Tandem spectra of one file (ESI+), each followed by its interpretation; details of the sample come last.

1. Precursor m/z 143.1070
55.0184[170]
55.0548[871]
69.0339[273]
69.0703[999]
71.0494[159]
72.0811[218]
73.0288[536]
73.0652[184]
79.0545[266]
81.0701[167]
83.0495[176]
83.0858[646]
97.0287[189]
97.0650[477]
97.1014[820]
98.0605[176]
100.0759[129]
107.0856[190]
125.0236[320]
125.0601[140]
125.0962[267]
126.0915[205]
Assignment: Ion C8H15O2+, likely [M+H]+ of C8H14O2; structure open. (p = 0.79). Retention time: 0.3 min.
Peak assignments: m/z 125.0962 C8H13O+ (loss of H2O) | m/z 107.0856 C8H11+ (loss of 2 H2O) | m/z 97.1014 C7H13+ (loss of CH2O2) | m/z 97.0650 C6H9O+ (loss of C2H6O) | m/z 83.0858 C6H11+ (loss of C2H4O2) | m/z 83.0495 C5H7O+ (loss of C3H8O) | m/z 81.0701 C6H9+ (loss of C2H6O2) | m/z 79.0545 C6H7+ (loss of C2H8O2) | m/z 73.0652 C4H9O+ (loss of C4H6O) | m/z 73.0288 C3H5O2+ (loss of C5H10) | m/z 71.0494 C4H7O+ (loss of C4H8O) | m/z 69.0703 C5H9+ (loss of C3H6O2) | m/z 69.0339 C4H5O+ (loss of C4H10O) | m/z 55.0548 C4H7+ (loss of C4H8O2) | m/z 55.0184 C3H3O+ (loss of C5H12O)

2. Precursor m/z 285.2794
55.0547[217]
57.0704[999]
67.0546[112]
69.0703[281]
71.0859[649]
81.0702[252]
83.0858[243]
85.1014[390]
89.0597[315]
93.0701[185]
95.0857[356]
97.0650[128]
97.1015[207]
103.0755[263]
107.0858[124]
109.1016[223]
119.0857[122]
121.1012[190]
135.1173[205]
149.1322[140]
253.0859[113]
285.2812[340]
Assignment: [M+H]+ of C18H36O2; probably stearic acid, CCCCCCCCCCCCCCCCCC(=O)O or a near isomer. Likely class: Fatty Acyls. (p = 0.80). Retention time: 0.4 min.
Possible structures for C18H36O2 [M+H]+ (probability): stearic acid, CCCCCCCCCCCCCCCCCC(=O)O (27%) | ethyl hexadecanoate, CCCCCCCCCCCCCCCC(=O)OCC (6%) | other (67%)
Peak assignments: m/z 285.2812 C18H37O2+ precursor | m/z 149.1322 C11H17+ | m/z 135.1173 C10H15+ | m/z 121.1012 C9H13+ | m/z 109.1016 C8H13+ | m/z 107.0858 C8H11+ | m/z 103.0755 C5H11O2+ | m/z 97.1015 C7H13+ | m/z 97.0650 C6H9O+ | m/z 95.0857 C7H11+ | m/z 93.0701 C7H9+ | m/z 85.1014 C6H13+ | m/z 83.0858 C6H11+ | m/z 81.0702 C6H9+ | m/z 71.0859 C5H11+ | m/z 69.0703 C5H9+ | m/z 67.0546 C5H7+ | m/z 57.0704 C4H9+ | m/z 55.0547 C4H7+

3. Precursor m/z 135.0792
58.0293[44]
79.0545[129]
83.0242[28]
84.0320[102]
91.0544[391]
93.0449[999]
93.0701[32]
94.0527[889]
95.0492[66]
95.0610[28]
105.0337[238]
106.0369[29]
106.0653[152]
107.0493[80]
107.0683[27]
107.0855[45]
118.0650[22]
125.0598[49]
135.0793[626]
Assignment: Small ions: 106.0653 C7H8N+, 93.0449 C5H5N2+, 91.0544 C7H7+, 79.0545 C6H7+. Often a marker: 91.0544 (benzyl or tropylium); isomers are possible. No formula scored well. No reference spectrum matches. Retention time: 0.4 min.

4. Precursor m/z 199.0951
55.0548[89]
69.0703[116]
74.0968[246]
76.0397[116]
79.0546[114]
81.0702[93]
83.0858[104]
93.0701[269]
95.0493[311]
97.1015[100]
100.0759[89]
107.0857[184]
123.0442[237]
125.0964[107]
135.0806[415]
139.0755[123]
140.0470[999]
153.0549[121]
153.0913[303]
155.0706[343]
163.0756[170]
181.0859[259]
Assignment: Ion C10H15O4+, likely [M+H]+ of C10H14O4; structure open. (p = 0.80). Retention time: 0.5 min.
Peak assignments: m/z 181.0859 C10H13O3+ (loss of H2O) | m/z 163.0756 C10H11O2+ (loss of 2 H2O) | m/z 155.0706 C8H11O3+ (loss of C2H4O) | m/z 153.0913 C9H13O2+ (loss of CH2O2) | m/z 153.0549 C8H9O3+ (loss of C2H6O) | m/z 140.0470 C7H8O3+• | m/z 139.0755 C8H11O2+ (loss of C2H4O2) | m/z 135.0806 C9H11O+ (loss of CH2O2 + H2O) | m/z 125.0964 C8H13O+ (loss of C2H2O3) | m/z 123.0442 C7H7O2+ (loss of C3H8O2) | m/z 107.0857 C8H11+ (loss of C2H4O4) | m/z 97.1015 C7H13+ | m/z 95.0493 C6H7O+ | m/z 93.0701 C7H9+ | m/z 83.0858 C6H11+ | m/z 81.0702 C6H9+ | m/z 79.0546 C6H7+ | m/z 69.0703 C5H9+ | m/z 55.0548 C4H7+

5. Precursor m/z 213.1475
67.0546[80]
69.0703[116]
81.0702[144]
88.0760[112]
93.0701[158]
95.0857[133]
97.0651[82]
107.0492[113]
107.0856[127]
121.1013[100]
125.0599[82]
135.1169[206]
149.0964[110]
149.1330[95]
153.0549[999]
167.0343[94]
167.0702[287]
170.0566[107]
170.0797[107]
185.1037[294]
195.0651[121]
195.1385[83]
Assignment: Ion formula probably C12H21O3+. Some main peaks are unassigned, so the spectrum may be mixed. Retention time: 0.5 min.

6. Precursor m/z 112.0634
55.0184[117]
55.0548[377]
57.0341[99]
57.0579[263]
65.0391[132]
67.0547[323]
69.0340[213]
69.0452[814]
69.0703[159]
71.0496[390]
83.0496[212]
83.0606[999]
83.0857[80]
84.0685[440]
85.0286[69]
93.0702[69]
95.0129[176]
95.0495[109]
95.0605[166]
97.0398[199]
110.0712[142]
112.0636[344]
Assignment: Neutral losses: CO to 84.0685. Small ions: 97.0398 C4H5N2O+, 95.0605 C5H7N2+, 83.0606 C4H7N2+, 69.0452 C3H5N2+, 67.0547 C5H7+, 65.0391 C5H5+, 57.0341 C3H5O+, 55.0548 C4H7+, 55.0184 C3H3O+. No formula scored well. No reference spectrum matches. Retention time: 0.5 min.

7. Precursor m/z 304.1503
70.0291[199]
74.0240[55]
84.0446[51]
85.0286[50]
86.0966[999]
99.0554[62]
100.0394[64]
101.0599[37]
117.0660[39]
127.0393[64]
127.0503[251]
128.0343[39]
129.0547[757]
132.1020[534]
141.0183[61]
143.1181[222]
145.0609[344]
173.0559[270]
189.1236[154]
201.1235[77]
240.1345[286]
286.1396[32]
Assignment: Ion C12H22N3O6+, likely [M+H]+ of C12H21N3O6; structure open. A better scan would help confirm this. (p = 0.84). Retention time: 0.6 min.
Possible structures for C12H21N3O6 [M+H]+ (probability): Asp-Gly-Leu, CC(C)CC(NC(=O)CNC(=O)C(N)CC(=O)O)C(=O)O (13%) | Asp-Gly-Ile, CCC(C)C(NC(=O)CNC(=O)C(N)CC(=O)O)C(=O)O (7%) | other (80%)
Peak assignments: m/z 240.1345 C11H18N3O3+ (loss of CH2O2 + H2O) | m/z 201.1235 C9H17N2O3+ | m/z 189.1236 C8H17N2O3+ | m/z 173.0559 C6H9N2O4+ | m/z 145.0609 C5H9N2O3+ | m/z 143.1181 C7H15N2O+ | m/z 141.0183 C6H5O4+ | m/z 132.1020 C6H14NO2+ | m/z 129.0547 C6H9O3+ | m/z 127.0503 C5H7N2O2+ | m/z 127.0393 C6H7O3+ | m/z 100.0394 C4H6NO2+ | m/z 99.0554 C4H7N2O+ | m/z 86.0966 C5H12N+ | m/z 85.0286 C4H5O2+ | m/z 84.0446 C4H6NO+ | m/z 74.0240 C2H4NO2+ | m/z 70.0291 C3H4NO+

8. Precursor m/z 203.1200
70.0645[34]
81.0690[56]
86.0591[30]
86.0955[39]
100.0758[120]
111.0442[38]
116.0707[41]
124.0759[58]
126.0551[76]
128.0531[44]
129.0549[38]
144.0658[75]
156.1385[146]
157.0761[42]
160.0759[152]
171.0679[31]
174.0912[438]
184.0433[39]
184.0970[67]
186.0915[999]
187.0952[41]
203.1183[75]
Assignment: Ion C12H15N2O+, likely [M+H]+ of C12H14N2O; structure open. (p = 0.81). Retention time: 0.6 min.
Peak assignments: m/z 203.1183 C12H15N2O+ precursor | m/z 186.0915 C12H12NO+ (loss of NH3) | m/z 174.0912 C11H12NO+ (loss of CH3N) | m/z 160.0759 C10H10NO+ (loss of C2H5N) | m/z 157.0761 C10H9N2+ (loss of C2H6O) | m/z 124.0759 C7H10NO+ (loss of C5H5N) | m/z 100.0758 C5H10NO+ | m/z 81.0690 C6H9+

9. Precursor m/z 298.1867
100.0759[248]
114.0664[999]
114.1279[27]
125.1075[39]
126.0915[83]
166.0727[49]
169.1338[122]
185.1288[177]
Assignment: No formula scored well. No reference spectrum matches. Retention time: 0.7 min.

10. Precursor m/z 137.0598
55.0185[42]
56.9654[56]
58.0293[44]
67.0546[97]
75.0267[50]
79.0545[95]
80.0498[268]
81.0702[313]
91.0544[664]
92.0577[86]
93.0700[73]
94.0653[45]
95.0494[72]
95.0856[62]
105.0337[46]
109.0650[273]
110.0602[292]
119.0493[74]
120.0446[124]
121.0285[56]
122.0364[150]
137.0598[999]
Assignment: Ion C8H9O2+, likely [M+H]+ of C8H8O2; structure open. (p = 0.79). Retention time: 0.7 min.
Possible structures for C8H8O2 [M+H]+ (probability): 4-ethylcyclohexa-3,5-diene-1,2-dione, CCC1=CC(=O)C(=O)C=C1 (5%) | 3-ethylcyclohexa-3,5-diene-1,2-dione, CCC1=CC=CC(=O)C1=O (5%) | 2,6-Dimethylbenzoquinone, CC1=CC(=O)C=C(C)C1=O (4%) | other (86%)
Peak assignments: m/z 137.0598 C8H9O2+ precursor | m/z 122.0364 C7H6O2+• | m/z 121.0285 C7H5O2+ (loss of CH4) | m/z 119.0493 C8H7O+ (loss of H2O) | m/z 109.0650 C7H9O+ (loss of CO) | m/z 105.0337 C7H5O+ (loss of CH4O) | m/z 95.0494 C6H7O+ (loss of C2H2O) | m/z 93.0700 C7H9+ (loss of CO2) | m/z 91.0544 C7H7+ (loss of CH2O2) | m/z 81.0702 C6H9+ (loss of C2O2) | m/z 79.0545 C6H7+ (loss of C2H2O2) | m/z 67.0546 C5H7+ (loss of C3H2O2) | m/z 55.0185 C3H3O+ (loss of C5H6O)

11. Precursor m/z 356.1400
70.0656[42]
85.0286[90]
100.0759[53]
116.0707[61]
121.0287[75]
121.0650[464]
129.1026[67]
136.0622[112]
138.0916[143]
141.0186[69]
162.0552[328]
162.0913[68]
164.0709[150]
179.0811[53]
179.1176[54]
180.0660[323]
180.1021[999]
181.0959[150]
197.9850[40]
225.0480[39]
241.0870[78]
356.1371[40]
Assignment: Small ions: 116.0707 C5H10NO2+, 85.0286 C4H5O2+. No formula scored well. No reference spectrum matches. Retention time: 0.7 min.

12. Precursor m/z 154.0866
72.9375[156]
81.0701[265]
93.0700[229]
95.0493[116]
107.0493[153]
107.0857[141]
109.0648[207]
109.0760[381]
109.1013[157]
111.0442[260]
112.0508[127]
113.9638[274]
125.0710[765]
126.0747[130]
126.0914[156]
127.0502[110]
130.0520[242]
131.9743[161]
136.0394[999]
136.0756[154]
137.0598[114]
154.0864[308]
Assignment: Ion formula C8H12NO2+; adduct and structure open. Some main peaks are unassigned, so the spectrum may be mixed. Retention time: 0.7 min.

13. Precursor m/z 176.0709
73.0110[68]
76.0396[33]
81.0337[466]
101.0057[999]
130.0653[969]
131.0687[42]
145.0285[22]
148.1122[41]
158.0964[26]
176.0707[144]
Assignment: Ion C10H10NO2+, likely [M+H]+ of C10H9NO2; structure open. (p = 0.99). Retention time: 0.7 min.
Possible structures for C10H9NO2 [M+H]+ (probability): Indole-3-acetic acid, O=C(O)Cc1c[nH]c2ccccc12 (38%) | 1H-indol-3-ylmethyl formate, O=COCc1c[nH]c2ccccc12 (4%) | other (58%)
Peak assignments: m/z 176.0707 C10H10NO2+ precursor | m/z 130.0653 C9H8N+ (loss of CH2O2) | m/z 81.0337 C5H5O+ (loss of C5H5NO)

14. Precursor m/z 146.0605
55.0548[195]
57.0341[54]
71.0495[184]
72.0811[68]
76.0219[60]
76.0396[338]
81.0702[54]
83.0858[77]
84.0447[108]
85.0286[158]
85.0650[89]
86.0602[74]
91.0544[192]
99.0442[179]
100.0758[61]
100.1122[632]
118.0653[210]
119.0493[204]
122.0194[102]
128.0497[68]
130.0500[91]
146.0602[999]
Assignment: Ion formula probably C9H8NO+. Retention time: 0.8 min.

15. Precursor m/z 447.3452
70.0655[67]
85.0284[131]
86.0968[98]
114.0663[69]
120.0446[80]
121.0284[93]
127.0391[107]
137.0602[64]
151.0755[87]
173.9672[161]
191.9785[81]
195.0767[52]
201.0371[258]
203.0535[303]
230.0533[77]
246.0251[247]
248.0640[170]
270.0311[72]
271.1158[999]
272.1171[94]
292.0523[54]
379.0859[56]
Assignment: Ion formula probably C28H47O4+. A better scan would help confirm this. Some main peaks are unassigned, so the spectrum may be mixed. Retention time: 0.8 min.

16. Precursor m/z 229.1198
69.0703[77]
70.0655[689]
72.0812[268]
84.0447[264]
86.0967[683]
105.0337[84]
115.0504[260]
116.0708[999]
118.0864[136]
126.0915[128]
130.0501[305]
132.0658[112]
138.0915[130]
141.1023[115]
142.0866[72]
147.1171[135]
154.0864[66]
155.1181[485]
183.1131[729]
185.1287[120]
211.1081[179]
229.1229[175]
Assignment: Ion C10H17N2O4+, likely [M+H]+ of C10H16N2O4; structure open. Likely class: Carboxylic acids and derivatives. (p = 0.85). Retention time: 0.9 min.
Possible structures for C10H16N2O4 [M+H]+ (probability): Pyroglutamylvaline, CC(C)C(NC(=O)C1CCC(=O)N1)C(=O)O (23%) | Hydroxyprolyl-Proline, O=C(O)C1CCCN1C(=O)C1CC(O)CN1 (3%) | CC(C)C(N)C(=O)N1C(=O)CCC1C(=O)O (3%) | other (71%)
Peak assignments: m/z 211.1081 C10H15N2O3+ (loss of H2O) | m/z 185.1287 C9H17N2O2+ (loss of CO2) | m/z 183.1131 C9H15N2O2+ (loss of CH2O2) | m/z 155.1181 C8H15N2O+ (loss of C2H2O3) | m/z 154.0864 C8H12NO2+ (loss of C2H5NO2) | m/z 142.0866 C7H12NO2+ (loss of C3H5NO2) | m/z 141.1023 C7H13N2O+ (loss of C3H4O3) | m/z 138.0915 C8H12NO+ (loss of C2H5NO3) | m/z 132.0658 C5H10NO3+ (loss of C5H7NO) | m/z 130.0501 C5H8NO3+ (loss of C5H9NO) | m/z 126.0915 C7H12NO+ | m/z 118.0864 C5H12NO2+ | m/z 116.0708 C5H10NO2+ | m/z 115.0504 C4H7N2O2+ | m/z 105.0337 C7H5O+ | m/z 86.0967 C5H12N+ | m/z 84.0447 C4H6NO+ | m/z 72.0812 C4H10N+ | m/z 70.0655 C4H8N+ | m/z 69.0703 C5H9+

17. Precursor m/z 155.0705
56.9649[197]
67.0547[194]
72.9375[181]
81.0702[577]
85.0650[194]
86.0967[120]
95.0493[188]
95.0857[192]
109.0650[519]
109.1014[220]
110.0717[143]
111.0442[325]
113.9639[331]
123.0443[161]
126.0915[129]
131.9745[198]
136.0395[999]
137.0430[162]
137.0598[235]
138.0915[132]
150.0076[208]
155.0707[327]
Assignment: Neutral losses: H2O to 137.0598, CH2O2 to 109.0650, C2H4O2 to 95.0493, C2H2O3 to 81.0702. Small ions: 95.0857 C7H11+, 81.0702 C6H9+, 67.0547 C5H7+. No formula scored well. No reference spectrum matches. Retention time: 0.9 min.

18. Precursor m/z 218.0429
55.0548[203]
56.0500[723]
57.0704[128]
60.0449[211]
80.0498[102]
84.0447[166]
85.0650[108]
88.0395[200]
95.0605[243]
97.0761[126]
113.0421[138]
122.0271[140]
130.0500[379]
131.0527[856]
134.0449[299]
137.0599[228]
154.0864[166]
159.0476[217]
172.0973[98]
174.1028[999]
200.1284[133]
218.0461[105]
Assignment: Small ions: 130.0500 C5H8NO3+, 88.0395 C3H6NO2+, 84.0447 C4H6NO+, 80.0498 C5H6N+, 60.0449 C2H6NO+, 56.0500 C3H6N+, 55.0548 C4H7+. Often a marker: 84.0447 (glutamate or glutamine fragment); isomers are possible. No formula scored well. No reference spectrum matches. Retention time: 0.9 min.

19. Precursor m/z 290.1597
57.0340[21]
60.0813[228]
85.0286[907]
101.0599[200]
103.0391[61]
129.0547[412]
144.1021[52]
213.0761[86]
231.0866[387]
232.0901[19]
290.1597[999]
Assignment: A weak lead: CAR 6:1;O2, C13H23NO6, [M+H]+. (p = 0.76). Retention time: 0.9 min.
Peak assignments: m/z 290.1597 C13H24NO6+ precursor | m/z 231.0866 C10H15O6+ (loss of C3H9N) | m/z 213.0761 C10H13O5+ (loss of C3H11NO) | m/z 144.1021 C7H14NO2+ | m/z 129.0547 C6H9O3+ | m/z 103.0391 C4H7O3+ | m/z 101.0599 C5H9O2+ | m/z 85.0286 C4H5O2+ | m/z 60.0813 C3H10N+

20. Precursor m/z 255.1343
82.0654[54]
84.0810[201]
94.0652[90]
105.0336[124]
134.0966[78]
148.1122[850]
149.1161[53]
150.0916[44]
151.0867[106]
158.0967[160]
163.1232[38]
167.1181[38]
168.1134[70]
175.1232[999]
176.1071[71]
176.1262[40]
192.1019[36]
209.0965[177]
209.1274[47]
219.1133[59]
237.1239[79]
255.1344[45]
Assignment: [M+H]+ of C12H18N2O4; best candidate, uncertain: pyrraline, NC(CCCCn1c(C=O)ccc1CO)C(=O)O. (p = 0.68). Retention time: 1.0 min.
Possible structures for C12H18N2O4 [M+H]+ (probability): pyrraline, NC(CCCCn1c(C=O)ccc1CO)C(=O)O (68%) | NC(CCCCc1cc(CO)[nH]c1C=O)C(=O)O (4%) | other (28%)
Peak assignments: m/z 255.1344 C12H19N2O4+ precursor | m/z 237.1239 C12H17N2O3+ (loss of H2O) | m/z 219.1133 C12H15N2O2+ (loss of 2 H2O) | m/z 209.1274 C11H17N2O2+ (loss of CH2O2) | m/z 176.1071 C11H14NO+ (loss of CH5NO3) | m/z 175.1232 C11H15N2+ (loss of CH4O4) | m/z 158.0967 C11H12N+ (loss of CH7NO4) | m/z 151.0867 C8H11N2O+ | m/z 150.0916 C9H12NO+ | m/z 148.1122 C10H14N+ | m/z 134.0966 C9H12N+ | m/z 105.0336 C7H5O+ | m/z 94.0652 C6H8N+ | m/z 84.0810 C5H10N+ | m/z 82.0654 C5H8N+

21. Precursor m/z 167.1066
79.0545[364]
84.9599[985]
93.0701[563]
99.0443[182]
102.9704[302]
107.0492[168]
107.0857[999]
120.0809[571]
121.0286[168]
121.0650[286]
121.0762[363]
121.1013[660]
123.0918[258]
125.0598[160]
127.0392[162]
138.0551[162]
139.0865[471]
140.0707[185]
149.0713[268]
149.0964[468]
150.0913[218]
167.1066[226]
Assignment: Neutral losses: H2O to 149.0964, CH2O2 to 121.1013, C2H6O to 121.0650, C2H4O2 to 107.0857. Small ions: 123.0918 C7H11N2+, 121.1013 C9H13+, 121.0762 C7H9N2+, 120.0809 C8H10N+, 107.0857 C8H11+, 93.0701 C7H9+, 79.0545 C6H7+. Often a marker: 120.0809 (phenylalanine immonium); isomers are possible. No formula scored well. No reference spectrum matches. Retention time: 1.0 min.

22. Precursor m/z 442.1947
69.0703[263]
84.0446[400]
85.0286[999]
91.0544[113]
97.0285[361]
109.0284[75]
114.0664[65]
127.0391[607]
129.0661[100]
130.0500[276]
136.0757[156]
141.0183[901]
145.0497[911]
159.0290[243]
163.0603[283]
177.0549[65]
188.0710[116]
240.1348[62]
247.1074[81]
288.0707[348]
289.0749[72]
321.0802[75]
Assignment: Ion formula probably C17H32NO12+. A better scan would help confirm this. (p = 0.58). Retention time: 1.0 min.
Peak assignments: m/z 188.0710 C11H10NO2+ | m/z 177.0549 C10H9O3+ | m/z 163.0603 C6H11O5+ | m/z 159.0290 C6H7O5+ | m/z 145.0497 C6H9O4+ | m/z 141.0183 C6H5O4+ | m/z 127.0391 C6H7O3+ | m/z 109.0284 C6H5O2+ | m/z 97.0285 C5H5O2+ | m/z 91.0544 C7H7+ | m/z 85.0286 C4H5O2+ | m/z 69.0703 C5H9+

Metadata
Sample origin: Homo sapiens
Acquired on: Q Exactive
This injection: material: urine; clinical group: healthy; method: C18 positive ESI, Q Exactive; extract: methanol
Title: Amerindians UrbanizationGradient
Keywords: feces, urine, skin, urban
